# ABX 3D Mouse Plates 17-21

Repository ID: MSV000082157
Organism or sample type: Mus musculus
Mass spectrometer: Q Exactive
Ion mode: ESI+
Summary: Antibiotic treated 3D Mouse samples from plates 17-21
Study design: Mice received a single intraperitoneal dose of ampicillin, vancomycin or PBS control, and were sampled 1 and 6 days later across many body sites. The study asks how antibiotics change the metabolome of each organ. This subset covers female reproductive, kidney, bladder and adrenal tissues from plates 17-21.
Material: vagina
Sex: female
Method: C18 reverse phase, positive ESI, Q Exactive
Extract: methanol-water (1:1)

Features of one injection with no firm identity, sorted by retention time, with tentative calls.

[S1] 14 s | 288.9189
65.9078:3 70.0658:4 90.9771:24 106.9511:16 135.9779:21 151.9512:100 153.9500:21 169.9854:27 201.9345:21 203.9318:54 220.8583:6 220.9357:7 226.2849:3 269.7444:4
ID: Reads as inorganic or metal-containing ion.

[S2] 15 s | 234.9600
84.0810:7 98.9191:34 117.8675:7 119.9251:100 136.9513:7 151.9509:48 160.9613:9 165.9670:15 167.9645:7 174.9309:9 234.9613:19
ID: Reads as inorganic or metal-containing ion.

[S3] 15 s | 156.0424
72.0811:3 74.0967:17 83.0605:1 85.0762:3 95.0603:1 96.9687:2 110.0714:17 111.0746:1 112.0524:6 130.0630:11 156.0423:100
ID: Reads as inorganic or metal-containing ion. This scan alone may not settle the call.
